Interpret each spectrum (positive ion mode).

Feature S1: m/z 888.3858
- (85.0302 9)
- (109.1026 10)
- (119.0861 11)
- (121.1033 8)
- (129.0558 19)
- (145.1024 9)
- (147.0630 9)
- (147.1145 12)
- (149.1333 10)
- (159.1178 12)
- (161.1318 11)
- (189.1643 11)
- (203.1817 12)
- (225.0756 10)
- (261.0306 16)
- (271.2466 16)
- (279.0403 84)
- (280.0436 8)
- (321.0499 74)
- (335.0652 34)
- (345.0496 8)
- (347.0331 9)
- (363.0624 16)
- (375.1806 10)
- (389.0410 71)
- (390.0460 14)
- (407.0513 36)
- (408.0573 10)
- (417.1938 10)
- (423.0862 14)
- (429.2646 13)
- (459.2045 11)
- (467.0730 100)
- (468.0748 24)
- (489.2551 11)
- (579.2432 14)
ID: Low-mass fragments fit 159.1178 C12H15+, 149.1333 C11H17+, 145.1024 C11H13+, 129.0558 C6H9O3+, 119.0861 C9H11+. Retention time: 5.6 min.

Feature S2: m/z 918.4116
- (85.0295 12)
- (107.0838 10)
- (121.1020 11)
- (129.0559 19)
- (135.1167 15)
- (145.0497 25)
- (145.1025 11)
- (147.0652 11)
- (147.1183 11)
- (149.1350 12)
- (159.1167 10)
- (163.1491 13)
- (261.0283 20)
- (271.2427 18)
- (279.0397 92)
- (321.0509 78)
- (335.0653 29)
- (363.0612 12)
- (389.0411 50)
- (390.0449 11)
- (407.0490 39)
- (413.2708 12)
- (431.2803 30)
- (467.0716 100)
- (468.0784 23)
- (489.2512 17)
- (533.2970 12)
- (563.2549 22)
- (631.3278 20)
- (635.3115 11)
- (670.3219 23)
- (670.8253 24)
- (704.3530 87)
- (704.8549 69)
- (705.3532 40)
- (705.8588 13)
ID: Low-mass fragments fit 163.1491 C12H19+, 159.1167 C12H15+, 145.1025 C11H13+, 135.1167 C10H15+, 129.0559 C6H9O3+, 121.1020 C9H13+, 85.0295 C4H5O2+. Retention time: 5.7 min.

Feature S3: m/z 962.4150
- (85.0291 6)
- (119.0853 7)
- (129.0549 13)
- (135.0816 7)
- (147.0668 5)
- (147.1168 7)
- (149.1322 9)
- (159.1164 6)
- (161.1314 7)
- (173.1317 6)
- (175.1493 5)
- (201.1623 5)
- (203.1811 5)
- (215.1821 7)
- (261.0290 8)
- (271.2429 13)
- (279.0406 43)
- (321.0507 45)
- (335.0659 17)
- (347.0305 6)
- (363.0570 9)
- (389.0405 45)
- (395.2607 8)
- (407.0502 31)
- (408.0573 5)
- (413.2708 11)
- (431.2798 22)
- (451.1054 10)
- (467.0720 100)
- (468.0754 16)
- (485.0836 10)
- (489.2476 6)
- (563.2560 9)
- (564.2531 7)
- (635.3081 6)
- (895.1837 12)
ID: Low-mass fragments fit 149.1322 C11H17+, 147.1168 C11H15+, 135.0816 C9H11O+, 119.0853 C9H11+, 85.0291 C4H5O2+. Retention time: 5.7 min.

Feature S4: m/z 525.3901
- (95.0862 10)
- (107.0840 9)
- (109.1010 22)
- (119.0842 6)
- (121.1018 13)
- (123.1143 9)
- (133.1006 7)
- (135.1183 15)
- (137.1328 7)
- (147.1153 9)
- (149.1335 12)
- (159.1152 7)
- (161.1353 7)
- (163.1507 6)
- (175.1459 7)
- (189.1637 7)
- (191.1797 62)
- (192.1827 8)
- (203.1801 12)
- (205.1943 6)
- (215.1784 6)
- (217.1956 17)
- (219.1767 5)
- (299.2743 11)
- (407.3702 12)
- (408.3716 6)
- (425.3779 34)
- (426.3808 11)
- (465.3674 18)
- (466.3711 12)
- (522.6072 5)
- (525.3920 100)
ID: Mass differences fit C2H4O2 to 465.3674. Low-mass fragments fit 149.1335 C11H17+, 137.1328 C10H17+, 121.1018 C9H13+, 109.1010 C8H13+, 95.0862 C7H11+. Retention time: 8.6 min.

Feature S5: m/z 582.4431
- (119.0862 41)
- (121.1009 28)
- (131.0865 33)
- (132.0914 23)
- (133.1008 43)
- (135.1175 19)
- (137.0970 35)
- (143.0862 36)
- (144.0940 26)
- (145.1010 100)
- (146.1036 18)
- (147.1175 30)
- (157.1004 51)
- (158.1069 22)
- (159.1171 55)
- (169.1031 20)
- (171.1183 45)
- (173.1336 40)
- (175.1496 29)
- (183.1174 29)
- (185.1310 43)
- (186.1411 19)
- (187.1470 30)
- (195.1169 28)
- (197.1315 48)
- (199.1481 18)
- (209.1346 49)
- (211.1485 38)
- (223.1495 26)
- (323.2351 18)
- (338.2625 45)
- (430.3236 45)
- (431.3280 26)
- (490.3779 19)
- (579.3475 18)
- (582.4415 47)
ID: Low-mass fragments fit 173.1336 C13H17+, 171.1183 C13H15+, 159.1171 C12H15+, 145.1010 C11H13+, 143.0862 C11H11+, 137.0970 C9H13O+, 133.1008 C10H13+, 119.0862 C9H11+. Retention time: 10.5 min.

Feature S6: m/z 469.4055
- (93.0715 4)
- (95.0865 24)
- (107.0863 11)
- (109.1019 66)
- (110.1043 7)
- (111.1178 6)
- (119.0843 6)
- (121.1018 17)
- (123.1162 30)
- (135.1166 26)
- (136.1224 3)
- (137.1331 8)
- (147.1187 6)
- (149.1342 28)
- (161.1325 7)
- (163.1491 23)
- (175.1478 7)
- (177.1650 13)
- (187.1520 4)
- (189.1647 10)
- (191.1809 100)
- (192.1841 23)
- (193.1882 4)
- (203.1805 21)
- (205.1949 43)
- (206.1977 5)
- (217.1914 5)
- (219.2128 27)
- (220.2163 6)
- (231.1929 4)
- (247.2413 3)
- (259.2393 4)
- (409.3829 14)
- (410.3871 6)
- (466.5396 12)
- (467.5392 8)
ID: Likely formula C32H52O2 ([M+H]+, ion C32H53O2+). Likely class: Prenol lipids. Retention time: 10.5 min.

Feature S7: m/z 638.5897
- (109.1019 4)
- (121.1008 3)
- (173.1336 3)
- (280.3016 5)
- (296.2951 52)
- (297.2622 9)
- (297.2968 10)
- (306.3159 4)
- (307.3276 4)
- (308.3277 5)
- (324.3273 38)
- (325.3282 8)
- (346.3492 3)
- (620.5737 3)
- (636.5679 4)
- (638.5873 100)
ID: Low-mass fragments fit 173.1336 C13H17+, 121.1008 C9H13+, 109.1019 C8H13+. Retention time: 12.3 min.

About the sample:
Source given for the study: food metagenome
Mass spectrometer: maXis
Material: food and beverage
Method: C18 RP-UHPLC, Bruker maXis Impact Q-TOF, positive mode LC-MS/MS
Extract: ethanol
Study: Global Foodomics dataset 3500
